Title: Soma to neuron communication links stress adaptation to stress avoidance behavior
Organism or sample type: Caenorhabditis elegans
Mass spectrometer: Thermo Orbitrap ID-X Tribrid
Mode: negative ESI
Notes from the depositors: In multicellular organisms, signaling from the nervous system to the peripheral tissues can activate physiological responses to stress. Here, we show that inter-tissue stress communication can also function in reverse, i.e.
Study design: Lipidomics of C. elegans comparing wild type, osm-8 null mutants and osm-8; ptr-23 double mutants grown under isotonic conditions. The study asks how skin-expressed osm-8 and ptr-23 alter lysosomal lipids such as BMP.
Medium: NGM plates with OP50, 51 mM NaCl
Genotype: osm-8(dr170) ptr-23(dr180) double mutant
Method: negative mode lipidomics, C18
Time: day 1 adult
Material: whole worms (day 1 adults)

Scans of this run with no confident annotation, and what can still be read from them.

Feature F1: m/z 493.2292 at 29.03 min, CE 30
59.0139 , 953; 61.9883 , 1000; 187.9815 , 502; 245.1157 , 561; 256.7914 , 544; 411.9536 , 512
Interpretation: Tentative composition C22H37O12-. Another ion of the same compound would help confirm this. Some main peaks are unassigned, so the spectrum may be mixed. The spectrum may be mixed.

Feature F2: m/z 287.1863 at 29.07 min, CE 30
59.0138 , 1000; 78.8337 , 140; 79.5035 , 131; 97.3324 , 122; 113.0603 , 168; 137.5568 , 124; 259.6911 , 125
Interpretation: Ion formula C15H27O5-; adduct and structure open. The spectrum may be mixed.

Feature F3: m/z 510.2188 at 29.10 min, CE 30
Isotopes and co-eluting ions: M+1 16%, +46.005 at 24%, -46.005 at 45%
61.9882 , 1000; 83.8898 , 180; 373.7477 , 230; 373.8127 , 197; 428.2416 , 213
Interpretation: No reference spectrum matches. Ranked ion formulas (unconfirmed): C21H36NO13- 0.37.

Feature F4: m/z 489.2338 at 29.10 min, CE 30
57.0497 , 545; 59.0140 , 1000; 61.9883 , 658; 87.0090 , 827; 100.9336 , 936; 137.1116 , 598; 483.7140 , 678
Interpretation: Tentative composition C23H37O11-. A better scan would help confirm this. Some main peaks are unassigned, so the spectrum may be mixed. The spectrum may be mixed.

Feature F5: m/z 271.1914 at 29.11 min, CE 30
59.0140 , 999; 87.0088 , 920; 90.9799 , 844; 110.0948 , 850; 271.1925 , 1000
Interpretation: Tentative composition C15H27O4-. The spectrum may be mixed.

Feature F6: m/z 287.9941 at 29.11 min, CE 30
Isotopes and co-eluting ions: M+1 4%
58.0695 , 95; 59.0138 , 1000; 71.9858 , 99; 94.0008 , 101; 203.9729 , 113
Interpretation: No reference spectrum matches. Ranked ion formulas (unconfirmed): C6H11NO8PS- 0.28.

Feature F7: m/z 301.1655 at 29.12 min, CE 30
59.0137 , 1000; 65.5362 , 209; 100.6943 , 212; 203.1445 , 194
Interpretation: Ion formula C15H25O6-; adduct and structure open. A better scan would help confirm this. The spectrum may be mixed.

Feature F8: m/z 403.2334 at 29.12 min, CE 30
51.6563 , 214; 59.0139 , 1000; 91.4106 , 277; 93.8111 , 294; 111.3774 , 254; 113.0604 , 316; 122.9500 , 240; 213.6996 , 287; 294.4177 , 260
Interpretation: Ion formula C20H35O8-; adduct and structure open. Some main peaks are unassigned, so the spectrum may be mixed. The spectrum may be mixed.

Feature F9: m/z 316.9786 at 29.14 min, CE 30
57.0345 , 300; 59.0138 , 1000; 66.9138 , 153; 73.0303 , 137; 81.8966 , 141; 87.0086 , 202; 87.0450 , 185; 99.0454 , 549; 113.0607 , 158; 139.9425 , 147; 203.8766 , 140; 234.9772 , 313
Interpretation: Probably not a sample metabolite as such: salt cluster ion, C2H11O9Na6-. The spectrum may be mixed.

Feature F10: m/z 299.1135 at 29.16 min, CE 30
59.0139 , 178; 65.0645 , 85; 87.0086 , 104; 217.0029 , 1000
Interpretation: Tentative composition C14H19O7-. Another ion of the same compound would help confirm this. Some main peaks are unassigned, so the spectrum may be mixed. The spectrum may be mixed.

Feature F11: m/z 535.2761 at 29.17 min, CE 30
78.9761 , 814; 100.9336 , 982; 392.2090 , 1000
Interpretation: Tentative composition C25H43O12-. Another ion of the same compound would help confirm this. Some main peaks are unassigned, so the spectrum may be mixed. The spectrum may be mixed.

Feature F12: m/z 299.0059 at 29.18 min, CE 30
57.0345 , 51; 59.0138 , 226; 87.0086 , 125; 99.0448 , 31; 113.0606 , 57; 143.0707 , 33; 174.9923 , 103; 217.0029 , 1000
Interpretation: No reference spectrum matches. No confident formula. The spectrum may be mixed.

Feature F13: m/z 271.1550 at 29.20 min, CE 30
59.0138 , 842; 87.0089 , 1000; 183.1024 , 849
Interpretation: Tentative composition C14H23O5-. The spectrum may be mixed.

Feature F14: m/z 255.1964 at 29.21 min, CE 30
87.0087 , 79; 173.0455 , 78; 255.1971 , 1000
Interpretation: Tentative composition C15H27O3-. The spectrum may be mixed.

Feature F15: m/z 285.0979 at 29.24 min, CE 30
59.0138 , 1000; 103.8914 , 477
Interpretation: Ion formula C13H17O7-; adduct and structure open. A better scan would help confirm this. The spectrum may be mixed.

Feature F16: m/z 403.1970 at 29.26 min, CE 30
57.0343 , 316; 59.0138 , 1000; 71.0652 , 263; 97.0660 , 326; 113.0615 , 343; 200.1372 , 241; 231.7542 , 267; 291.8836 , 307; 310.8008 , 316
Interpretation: Tentative composition C19H31O9-. The spectrum may be mixed.

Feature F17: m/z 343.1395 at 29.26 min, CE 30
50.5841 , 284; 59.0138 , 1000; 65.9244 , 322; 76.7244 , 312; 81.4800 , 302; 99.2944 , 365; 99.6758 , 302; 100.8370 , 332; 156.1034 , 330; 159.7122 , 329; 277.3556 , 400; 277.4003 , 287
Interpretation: Tentative composition C16H23O8-. Some main peaks are unassigned, so the spectrum may be mixed. The spectrum may be mixed.

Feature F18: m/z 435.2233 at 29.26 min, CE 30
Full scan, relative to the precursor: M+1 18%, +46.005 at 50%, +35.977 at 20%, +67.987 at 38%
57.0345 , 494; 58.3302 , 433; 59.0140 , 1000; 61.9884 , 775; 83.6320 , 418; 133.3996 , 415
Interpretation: Tentative composition C20H35O10-. Some main peaks are unassigned, so the spectrum may be mixed.

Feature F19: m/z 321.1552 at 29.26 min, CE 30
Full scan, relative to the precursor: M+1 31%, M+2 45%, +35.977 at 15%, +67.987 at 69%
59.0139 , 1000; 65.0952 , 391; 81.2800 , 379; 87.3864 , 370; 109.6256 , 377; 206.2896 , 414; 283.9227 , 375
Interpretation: Ion formula C14H25O8-; adduct and structure open. Some main peaks are unassigned, so the spectrum may be mixed.

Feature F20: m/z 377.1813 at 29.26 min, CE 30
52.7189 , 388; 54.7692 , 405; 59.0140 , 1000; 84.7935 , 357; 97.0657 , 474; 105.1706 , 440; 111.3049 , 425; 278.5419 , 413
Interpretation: Ion formula C17H29O9-; adduct and structure open. Some main peaks are unassigned, so the spectrum may be mixed. The spectrum may be mixed.

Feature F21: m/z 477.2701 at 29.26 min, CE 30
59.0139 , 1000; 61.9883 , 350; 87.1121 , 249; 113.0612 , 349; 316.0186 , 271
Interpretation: Tentative composition C23H41O10-. Another ion of the same compound would help confirm this. The spectrum may be mixed.

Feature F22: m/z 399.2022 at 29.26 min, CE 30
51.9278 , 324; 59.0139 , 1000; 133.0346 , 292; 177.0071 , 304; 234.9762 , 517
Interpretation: Tentative composition C20H31O8-. A better scan would help confirm this. The spectrum may be mixed.
